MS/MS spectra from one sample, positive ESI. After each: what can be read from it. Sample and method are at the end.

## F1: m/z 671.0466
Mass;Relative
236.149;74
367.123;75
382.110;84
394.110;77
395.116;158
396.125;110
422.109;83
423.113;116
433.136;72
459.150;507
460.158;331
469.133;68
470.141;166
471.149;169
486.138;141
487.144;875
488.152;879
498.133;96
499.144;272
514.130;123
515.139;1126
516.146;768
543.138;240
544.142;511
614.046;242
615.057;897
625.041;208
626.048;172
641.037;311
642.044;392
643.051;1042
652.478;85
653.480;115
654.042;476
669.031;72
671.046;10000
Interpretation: Mass differences fit CO to 643.051, CH2O to 641.037, CH2O2 to 625.041. Formula: undetermined. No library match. RT = 597 s

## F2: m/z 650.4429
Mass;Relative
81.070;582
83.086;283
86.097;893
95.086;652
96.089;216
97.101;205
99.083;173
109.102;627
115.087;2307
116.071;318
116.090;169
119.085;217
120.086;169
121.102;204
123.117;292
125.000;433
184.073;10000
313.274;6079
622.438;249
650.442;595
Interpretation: Low-mass fragments fit 115.087 C5H11N2O+, 109.102 C8H13+, 95.086 C7H11+, 86.097 C5H12N+, 81.070 C6H9+. Formula: undetermined. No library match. RT = 594 s

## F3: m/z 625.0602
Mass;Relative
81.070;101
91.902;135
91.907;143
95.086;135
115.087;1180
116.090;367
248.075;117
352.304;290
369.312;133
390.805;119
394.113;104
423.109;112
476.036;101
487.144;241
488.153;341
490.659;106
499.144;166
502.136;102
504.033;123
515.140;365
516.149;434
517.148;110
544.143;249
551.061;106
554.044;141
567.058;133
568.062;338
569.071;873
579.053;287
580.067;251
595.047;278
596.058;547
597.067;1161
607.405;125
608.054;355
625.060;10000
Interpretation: Mass differences fit CO to 597.067, CH2O to 595.047, CH2O2 to 579.053. Low-mass fragments fit 115.087 C5H11N2O+, 95.086 C7H11+, 81.070 C6H9+. Formula: undetermined. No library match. RT = 595 s

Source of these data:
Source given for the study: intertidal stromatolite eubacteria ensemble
Mass spectrometer: Q Exactive
Preparation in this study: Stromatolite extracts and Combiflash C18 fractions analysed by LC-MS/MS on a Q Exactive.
Setting: intertidal pool
Material: stromatolite
Flag: 3
Dataset: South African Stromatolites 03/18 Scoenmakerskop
